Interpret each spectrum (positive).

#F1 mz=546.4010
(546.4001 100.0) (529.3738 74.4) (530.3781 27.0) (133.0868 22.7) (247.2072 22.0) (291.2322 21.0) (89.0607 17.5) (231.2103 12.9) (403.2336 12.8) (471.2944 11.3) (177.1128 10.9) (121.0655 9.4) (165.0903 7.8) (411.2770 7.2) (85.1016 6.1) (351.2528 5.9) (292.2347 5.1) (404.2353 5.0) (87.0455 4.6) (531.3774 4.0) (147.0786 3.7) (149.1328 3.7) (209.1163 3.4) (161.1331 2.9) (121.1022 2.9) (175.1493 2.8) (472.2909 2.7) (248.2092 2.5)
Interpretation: [M+NH4]+ of C29H52O8; a weak lead is CCCCCCCCCc1ccc(OCCOCCOCCOCCOCCOCCOCCO)cc1 or something close to it. Confidence 0.52. Elutes at 6.4 min.
Peaks:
85.1016 C6H13+
121.0655 C8H9O+
149.1328 C11H17+
165.0903 C10H13O2+
209.1163 C12H17O3+
231.2103 C17H27+
291.2322 C19H31O2+
403.2336 C20H35O8+ loss of C9H21N
529.3738 C29H53O8+ loss of NH3
546.4001 C29H56NO8+ (precursor)
Structure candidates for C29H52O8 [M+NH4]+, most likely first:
CCCCCCC(C)(C)c1ccc(OCCOCCOCCOCCOCCOCCOCCO)cc1 (0.21)
CCCCCCCCCc1ccc(OCCOCCOCCOCCOCCOCCOCCO)cc1 (0.12)
not listed (0.67)

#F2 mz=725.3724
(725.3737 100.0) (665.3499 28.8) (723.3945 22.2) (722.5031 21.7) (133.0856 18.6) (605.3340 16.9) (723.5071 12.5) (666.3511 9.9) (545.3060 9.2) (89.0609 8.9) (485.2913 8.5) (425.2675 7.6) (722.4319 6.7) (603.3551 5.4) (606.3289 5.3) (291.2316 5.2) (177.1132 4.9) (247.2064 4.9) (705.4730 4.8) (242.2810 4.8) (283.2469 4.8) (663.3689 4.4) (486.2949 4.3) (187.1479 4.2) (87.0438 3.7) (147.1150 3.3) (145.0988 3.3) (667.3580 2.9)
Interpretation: Tentative composition C35H58NaO14+. This scan alone may not settle the call. Confidence 0.70. Elutes at 6.4 min.
Peaks:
87.0438 C4H7O2+
187.1479 C14H19+
247.2064 C17H27O+
291.2316 C19H31O2+
425.2675 C25H38NaO4+
486.2949 C27H43NaO6+•
545.3060 C29H46NaO8+ loss of C6H12O6
605.3340 C33H49O10+ loss of C2H9NaO4
663.3689 C34H56NaO11+ loss of CH2O3
665.3499 C33H54NaO12+ loss of C2H4O2
725.3737 C35H58NaO14+ (precursor)

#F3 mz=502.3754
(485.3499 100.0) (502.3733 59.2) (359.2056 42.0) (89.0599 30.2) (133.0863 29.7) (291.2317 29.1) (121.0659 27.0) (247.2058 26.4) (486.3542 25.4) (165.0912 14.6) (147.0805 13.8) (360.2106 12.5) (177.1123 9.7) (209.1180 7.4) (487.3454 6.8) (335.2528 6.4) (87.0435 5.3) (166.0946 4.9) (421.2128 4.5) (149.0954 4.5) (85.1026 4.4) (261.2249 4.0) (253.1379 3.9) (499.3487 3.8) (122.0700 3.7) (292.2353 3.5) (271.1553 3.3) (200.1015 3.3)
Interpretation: Ion C27H52NO7+, likely [M+NH4]+ of C27H48O7; structure open. Elutes at 6.4 min.

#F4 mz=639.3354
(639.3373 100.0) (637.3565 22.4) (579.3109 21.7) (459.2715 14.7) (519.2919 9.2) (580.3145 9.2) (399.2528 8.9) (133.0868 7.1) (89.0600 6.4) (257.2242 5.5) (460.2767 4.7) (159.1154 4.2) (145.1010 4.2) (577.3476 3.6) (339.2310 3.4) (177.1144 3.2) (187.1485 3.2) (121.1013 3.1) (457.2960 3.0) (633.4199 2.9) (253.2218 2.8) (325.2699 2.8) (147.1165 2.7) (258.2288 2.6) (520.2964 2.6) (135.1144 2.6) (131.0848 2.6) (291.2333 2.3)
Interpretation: Tentative composition C31H52NaO12+. This scan alone may not settle the call. Confidence 0.79. Elutes at 6.5 min.
Peaks:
89.0600 C4H9O2+
121.1013 C9H13+
131.0848 C10H11+
145.1010 C11H13+
147.1165 C11H15+
187.1485 C14H19+
325.2699 C18H38NaO3+
339.2310 C23H31O2+
457.2960 C28H41O5+ loss of C3H11NaO7
459.2715 C25H40NaO6+ loss of C6H12O6
579.3109 C29H48NaO10+ loss of C2H4O2
639.3373 C31H52NaO12+ (precursor)

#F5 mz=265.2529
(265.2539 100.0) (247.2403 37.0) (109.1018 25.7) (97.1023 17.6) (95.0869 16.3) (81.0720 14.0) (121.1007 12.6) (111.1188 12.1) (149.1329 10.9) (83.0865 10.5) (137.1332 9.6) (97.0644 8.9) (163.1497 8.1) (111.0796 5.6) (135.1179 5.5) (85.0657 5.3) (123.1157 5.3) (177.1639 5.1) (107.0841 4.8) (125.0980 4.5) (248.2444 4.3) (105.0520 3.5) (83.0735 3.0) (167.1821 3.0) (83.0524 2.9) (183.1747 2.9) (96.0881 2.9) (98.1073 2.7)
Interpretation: Ion C18H33O+, likely [M+H-H2O]+ of C18H34O2; structure open. This scan alone may not settle the call. Confidence 0.80. Elutes at 6.5 min.
Peaks:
97.0644 C6H9O+ loss of C12H24
109.1018 C8H13+ loss of C10H20O
111.0796 C7H11O+ loss of C11H22
121.1007 C9H13+ loss of C9H20O
123.1157 C9H15+ loss of C9H18O
137.1332 C10H17+ loss of C8H16O
149.1329 C11H17+ loss of C7H16O
177.1639 C13H21+ loss of C5H12O
183.1747 C12H23O+ loss of C6H10
247.2403 C18H31+ loss of H2O
265.2539 C18H33O+ (precursor)

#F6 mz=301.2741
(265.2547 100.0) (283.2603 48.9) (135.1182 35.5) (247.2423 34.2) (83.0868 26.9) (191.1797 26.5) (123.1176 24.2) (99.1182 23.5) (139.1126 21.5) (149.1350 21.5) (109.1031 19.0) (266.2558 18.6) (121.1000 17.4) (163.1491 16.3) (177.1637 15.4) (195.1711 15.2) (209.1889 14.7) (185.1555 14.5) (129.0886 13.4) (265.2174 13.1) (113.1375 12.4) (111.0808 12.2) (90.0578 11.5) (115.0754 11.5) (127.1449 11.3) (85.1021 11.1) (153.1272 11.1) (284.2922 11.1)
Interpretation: Composition C18H37O3+; not identified further. This scan alone may not settle the call. Elutes at 6.5 min.

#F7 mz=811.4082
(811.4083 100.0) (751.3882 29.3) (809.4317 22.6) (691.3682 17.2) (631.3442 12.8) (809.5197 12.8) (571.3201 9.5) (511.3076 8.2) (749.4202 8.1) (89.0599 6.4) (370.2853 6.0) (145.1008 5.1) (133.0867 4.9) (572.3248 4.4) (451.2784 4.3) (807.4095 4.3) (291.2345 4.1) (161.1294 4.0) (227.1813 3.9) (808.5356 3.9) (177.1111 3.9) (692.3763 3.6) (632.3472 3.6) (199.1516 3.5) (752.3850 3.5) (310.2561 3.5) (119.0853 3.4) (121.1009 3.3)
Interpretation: Tentative composition C39H64NaO16+. Confidence 0.58. Elutes at 6.5 min.
Peaks:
89.0599 C4H9O2+
119.0853 C9H11+
121.1009 C9H13+
145.1008 C11H13+
177.1111 C8H17O4+
451.2784 C27H40NaO4+
511.3076 C24H47O11+
571.3201 C31H48NaO8+
631.3442 C33H52NaO10+ loss of C6H12O6
811.4083 C39H64NaO16+ (precursor)

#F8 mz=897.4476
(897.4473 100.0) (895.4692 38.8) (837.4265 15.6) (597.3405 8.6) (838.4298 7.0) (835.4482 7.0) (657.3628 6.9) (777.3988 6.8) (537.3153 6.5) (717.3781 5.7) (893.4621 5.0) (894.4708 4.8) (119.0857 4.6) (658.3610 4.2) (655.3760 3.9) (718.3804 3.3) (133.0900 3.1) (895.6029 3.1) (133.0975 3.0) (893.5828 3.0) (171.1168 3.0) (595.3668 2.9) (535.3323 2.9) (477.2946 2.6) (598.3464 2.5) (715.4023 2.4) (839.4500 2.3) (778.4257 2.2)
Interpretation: Tentative composition C43H70NaO18+. This scan alone may not settle the call. Confidence 0.70. Elutes at 6.5 min.
Peaks:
119.0857 C9H11+
171.1168 C13H15+
477.2946 C29H42NaO4+
537.3153 C31H46NaO6+
597.3405 C33H50NaO8+
655.3760 C36H56NaO9+
717.3781 C37H58NaO12+ loss of C6H12O6
777.3988 C39H62NaO14+ loss of C4H8O4
835.4482 C42H68NaO15+ loss of CH2O3
897.4473 C43H70NaO18+ (precursor)

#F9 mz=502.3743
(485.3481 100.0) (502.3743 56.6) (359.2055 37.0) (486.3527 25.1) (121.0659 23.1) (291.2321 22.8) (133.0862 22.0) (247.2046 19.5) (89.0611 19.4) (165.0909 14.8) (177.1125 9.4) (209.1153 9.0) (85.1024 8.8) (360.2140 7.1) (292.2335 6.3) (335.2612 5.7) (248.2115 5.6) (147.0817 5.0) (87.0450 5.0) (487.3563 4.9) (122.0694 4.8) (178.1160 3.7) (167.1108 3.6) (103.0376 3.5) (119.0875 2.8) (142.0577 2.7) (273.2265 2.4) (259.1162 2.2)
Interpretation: Ion C27H52NO7+, likely [M+NH4]+ of C27H48O7; structure open. Confidence 0.84. Elutes at 6.4 min.
Peaks:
165.0909 C10H13O2+
247.2046 C17H27O+
359.2055 C18H31O7+ loss of C9H21N
485.3481 C27H49O7+ loss of NH3
502.3743 C27H52NO7+ (precursor)
Structure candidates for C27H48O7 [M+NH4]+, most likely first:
CCCCCCC(C)(C)c1ccc(OCCOCCOCCOCCOCCOCCO)cc1 (0.50)
not listed (0.50)

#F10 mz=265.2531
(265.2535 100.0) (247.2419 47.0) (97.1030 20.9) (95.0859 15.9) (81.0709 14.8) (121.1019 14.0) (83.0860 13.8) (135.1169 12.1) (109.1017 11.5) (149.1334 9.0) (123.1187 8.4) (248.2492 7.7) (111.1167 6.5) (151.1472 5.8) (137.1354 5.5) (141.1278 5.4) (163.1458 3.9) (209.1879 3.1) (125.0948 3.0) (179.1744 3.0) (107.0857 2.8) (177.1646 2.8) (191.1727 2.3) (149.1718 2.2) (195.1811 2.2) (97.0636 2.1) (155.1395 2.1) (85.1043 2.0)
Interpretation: Ion C18H33O+, likely [M+H-H2O]+ of C18H34O2; structure open. Confidence 0.80. Elutes at 6.5 min.
Peaks:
83.0860 C6H11+ loss of C12H22O
95.0859 C7H11+ loss of C11H22O
97.0636 C6H9O+ loss of C12H24
107.0857 C8H11+ loss of C10H22O
109.1017 C8H13+ loss of C10H20O
111.1167 C8H15+ loss of C10H18O
121.1019 C9H13+ loss of C9H20O
125.0948 C8H13O+ loss of C10H20
135.1169 C10H15+ loss of C8H18O
141.1278 C9H17O+ loss of C9H16
151.1472 C11H19+ loss of C7H14O
247.2419 C18H31+ loss of H2O
265.2535 C18H33O+ (precursor)

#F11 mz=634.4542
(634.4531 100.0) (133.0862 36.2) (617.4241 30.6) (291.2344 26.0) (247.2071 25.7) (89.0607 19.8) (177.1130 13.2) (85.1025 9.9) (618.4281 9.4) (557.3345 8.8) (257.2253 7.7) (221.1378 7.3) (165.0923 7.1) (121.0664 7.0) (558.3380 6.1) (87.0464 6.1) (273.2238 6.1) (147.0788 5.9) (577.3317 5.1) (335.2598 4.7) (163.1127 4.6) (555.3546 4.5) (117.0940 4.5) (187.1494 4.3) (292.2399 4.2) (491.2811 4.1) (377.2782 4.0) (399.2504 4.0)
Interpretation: Tentatively Nonoxynol-9, CCCCCCCCCc1ccc(OCCOCCOCCOCCOCCOCCOCCOCCOCCO)cc1 (C33H60O10, [M+NH4]+). Elutes at 6.4 min.

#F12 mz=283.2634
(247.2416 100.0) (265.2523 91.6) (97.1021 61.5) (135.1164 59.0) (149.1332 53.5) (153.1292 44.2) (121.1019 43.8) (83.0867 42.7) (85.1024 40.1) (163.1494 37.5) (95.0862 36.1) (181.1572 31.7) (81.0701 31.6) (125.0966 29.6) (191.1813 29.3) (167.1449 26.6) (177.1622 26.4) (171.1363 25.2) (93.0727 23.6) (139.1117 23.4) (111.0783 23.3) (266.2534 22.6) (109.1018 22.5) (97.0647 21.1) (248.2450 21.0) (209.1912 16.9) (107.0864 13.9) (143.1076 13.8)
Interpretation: Composition C18H35O2+; not identified further. This scan alone may not settle the call. Confidence 0.98. Elutes at 6.4 min.
Peaks:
81.0701 C6H9+
95.0862 C7H11+ loss of C11H24O2
97.0647 C6H9O+ loss of C12H26O
109.1018 C8H13+ loss of C10H22O2
121.1019 C9H13+ loss of C9H22O2
125.0966 C8H13O+ loss of C10H22O
135.1164 C10H15+ loss of C8H20O2
139.1117 C9H15O+ loss of C9H20O
149.1332 C11H17+ loss of C7H18O2
181.1572 C12H21O+ loss of C6H14O
247.2416 C18H31+ loss of 2 H2O
265.2523 C18H33O+ loss of H2O

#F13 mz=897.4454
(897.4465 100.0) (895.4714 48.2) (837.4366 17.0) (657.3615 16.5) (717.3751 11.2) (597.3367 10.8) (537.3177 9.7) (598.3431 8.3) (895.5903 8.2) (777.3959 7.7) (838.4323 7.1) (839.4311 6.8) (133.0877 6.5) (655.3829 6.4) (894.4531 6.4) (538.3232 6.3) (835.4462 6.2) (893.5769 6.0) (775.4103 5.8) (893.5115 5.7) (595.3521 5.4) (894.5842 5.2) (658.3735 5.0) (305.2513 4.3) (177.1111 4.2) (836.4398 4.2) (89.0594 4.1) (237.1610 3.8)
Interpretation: Tentative composition C43H70NaO18+. This scan alone may not settle the call. Elutes at 6.5 min.

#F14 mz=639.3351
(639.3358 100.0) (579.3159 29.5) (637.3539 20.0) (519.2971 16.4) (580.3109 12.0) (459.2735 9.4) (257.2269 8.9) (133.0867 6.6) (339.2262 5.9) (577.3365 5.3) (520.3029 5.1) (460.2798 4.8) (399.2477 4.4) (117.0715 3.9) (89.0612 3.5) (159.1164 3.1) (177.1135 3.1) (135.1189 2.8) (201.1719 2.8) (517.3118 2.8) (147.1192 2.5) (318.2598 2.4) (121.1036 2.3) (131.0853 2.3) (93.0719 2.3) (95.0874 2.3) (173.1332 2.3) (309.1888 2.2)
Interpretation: Tentative composition C31H52NaO12+. This scan alone may not settle the call. Confidence 0.79. Elutes at 6.5 min.
Peaks:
131.0853 C10H11+
159.1164 C12H15+
173.1332 C13H17+
257.2269 C19H29+
309.1888 C14H29O7+
399.2477 C23H36NaO4+
459.2735 C25H40NaO6+ loss of C6H12O6
460.2798 C25H41NaO6+•
519.2971 C29H43O8+ loss of C2H9NaO4
577.3365 C30H50NaO9+ loss of CH2O3
639.3358 C31H52NaO12+ (precursor)

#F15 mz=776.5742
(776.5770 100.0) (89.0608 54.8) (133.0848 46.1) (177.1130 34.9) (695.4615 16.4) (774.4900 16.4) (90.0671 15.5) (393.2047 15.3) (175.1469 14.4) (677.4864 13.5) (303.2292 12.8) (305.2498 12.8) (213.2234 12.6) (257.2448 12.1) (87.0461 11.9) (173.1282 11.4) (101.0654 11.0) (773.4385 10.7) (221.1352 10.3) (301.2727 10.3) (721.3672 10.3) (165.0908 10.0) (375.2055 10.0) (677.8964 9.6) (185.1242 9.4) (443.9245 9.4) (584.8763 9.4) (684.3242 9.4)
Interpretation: Tentative composition C38H82NO14+. This scan alone may not settle the call. Elutes at 6.5 min.

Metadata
Source: Homo sapiens
Mass spectrometer: maXis
Study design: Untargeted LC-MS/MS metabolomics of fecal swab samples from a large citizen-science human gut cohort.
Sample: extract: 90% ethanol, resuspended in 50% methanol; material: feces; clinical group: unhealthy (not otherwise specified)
Data set: AmericanGut3K dataset
